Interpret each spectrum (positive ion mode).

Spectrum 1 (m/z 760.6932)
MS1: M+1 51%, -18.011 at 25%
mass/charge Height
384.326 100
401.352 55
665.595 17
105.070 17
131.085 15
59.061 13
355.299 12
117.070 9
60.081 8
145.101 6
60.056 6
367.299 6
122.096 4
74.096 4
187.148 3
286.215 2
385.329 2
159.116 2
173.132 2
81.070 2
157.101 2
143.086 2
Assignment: Fragments with one fitting formula: 145.101 C11H13+, 131.085 C10H11+, 117.070 C9H9+, 105.070 C8H9+, 60.081 C3H10N+, 59.061 C2H7N2+. RT = 33.0 min

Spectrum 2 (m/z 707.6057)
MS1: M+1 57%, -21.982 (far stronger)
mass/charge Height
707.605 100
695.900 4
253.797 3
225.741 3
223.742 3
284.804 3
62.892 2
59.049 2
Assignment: Tentative composition C44H80N2NaO3+. This ion alone may not settle the call. RT = 33.0 min

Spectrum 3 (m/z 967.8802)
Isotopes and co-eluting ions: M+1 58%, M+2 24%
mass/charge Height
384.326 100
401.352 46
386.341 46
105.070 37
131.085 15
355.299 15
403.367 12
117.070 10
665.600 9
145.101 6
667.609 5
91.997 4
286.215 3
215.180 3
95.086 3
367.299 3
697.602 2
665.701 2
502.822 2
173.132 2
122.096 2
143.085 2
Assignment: Fragments with one fitting formula: 145.101 C11H13+, 131.085 C10H11+, 117.070 C9H9+, 105.070 C8H9+. RT = 33.0 min

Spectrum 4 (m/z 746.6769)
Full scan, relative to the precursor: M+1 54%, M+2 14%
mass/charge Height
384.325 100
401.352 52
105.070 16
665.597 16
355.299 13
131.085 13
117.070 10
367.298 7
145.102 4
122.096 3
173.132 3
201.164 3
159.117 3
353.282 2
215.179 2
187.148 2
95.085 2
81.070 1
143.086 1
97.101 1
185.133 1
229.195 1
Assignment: Fragments with one fitting formula: 131.085 C10H11+, 117.070 C9H9+, 105.070 C8H9+. Candidate ion formulas, none certain: C46H88N3O4+ (score 0.21, explains 100%). RT = 33.1 min

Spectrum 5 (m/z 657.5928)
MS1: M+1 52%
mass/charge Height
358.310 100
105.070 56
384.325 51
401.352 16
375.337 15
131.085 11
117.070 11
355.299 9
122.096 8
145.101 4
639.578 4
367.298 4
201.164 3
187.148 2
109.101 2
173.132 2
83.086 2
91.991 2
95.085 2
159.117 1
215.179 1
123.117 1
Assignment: Tentative composition C42H77N2O3+. Confidence 0.65. RT = 33.1 min.
Assigned peaks: m/z 401.352 C26H45N2O+; m/z 384.325 C26H42NO+; m/z 375.337 C24H43N2O+; m/z 358.310 C24H40NO+; m/z 355.299 C25H39O+; m/z 145.101 C11H13+; m/z 131.085 C10H11+; m/z 122.096 C8H12N+; m/z 117.070 C9H9+; m/z 105.070 C8H9+

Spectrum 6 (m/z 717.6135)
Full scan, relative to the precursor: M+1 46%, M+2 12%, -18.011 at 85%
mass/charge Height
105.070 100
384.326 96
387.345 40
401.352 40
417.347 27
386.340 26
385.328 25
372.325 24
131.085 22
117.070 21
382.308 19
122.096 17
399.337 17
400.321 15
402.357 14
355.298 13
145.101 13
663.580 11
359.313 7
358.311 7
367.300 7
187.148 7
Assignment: Mass differences fit 3 H2O to 663.580. Fragments with one fitting formula: 145.101 C11H13+, 131.085 C10H11+, 122.096 C8H12N+, 117.070 C9H9+, 105.070 C8H9+. RT = 33.1 min

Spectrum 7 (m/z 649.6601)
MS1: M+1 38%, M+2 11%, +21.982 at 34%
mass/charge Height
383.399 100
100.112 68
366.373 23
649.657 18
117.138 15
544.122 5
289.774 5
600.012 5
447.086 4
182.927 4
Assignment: Tentatively N-[6-(octadecanoylamino)hexyl]octadecanamide, CCCCCCCCCCCCCCCCCC(=O)NCCCCCCNC(=O)CCCCCCCCCCCCCCCCC or a related isomer (C42H84N2O2, [M+H]+). Likely class: Fatty Acyls. Confidence 0.52. RT = 33.1 min.
Ranked candidates for C42H84N2O2 [M+H]+: N-[6-(octadecanoylamino)hexyl]octadecanamide, CCCCCCCCCCCCCCCCCC(=O)NCCCCCCNC(=O)CCCCCCCCCCCCCCCCC (0.37); none of these (0.63)
Assigned peaks: m/z 649.657 C42H85N2O2+ precursor; m/z 383.399 C24H51N2O+; m/z 366.373 C24H48NO+; m/z 117.138 C6H17N2+; m/z 100.112 C6H14N+

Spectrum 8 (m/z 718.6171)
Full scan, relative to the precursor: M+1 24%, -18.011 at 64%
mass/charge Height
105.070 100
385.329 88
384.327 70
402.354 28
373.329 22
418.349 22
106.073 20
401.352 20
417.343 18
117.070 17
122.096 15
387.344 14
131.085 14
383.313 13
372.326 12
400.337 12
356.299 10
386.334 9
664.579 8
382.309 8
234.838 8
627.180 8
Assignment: Fragments with one fitting formula: 131.085 C10H11+, 122.096 C8H12N+, 117.070 C9H9+, 105.070 C8H9+. RT = 33.2 min

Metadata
Source: Homo sapiens
Instrument: Thermo Q Exactive Orbitrap
Preparation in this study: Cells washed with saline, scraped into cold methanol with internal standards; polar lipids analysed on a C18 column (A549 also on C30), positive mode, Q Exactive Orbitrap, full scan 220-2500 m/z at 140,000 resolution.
Genotype: wild type
Method: reversed phase C30, positive mode
Strain: A549
Treatment: 13C3 serine tracer
Material: lung cancer cells
Time: 24 hours
Study: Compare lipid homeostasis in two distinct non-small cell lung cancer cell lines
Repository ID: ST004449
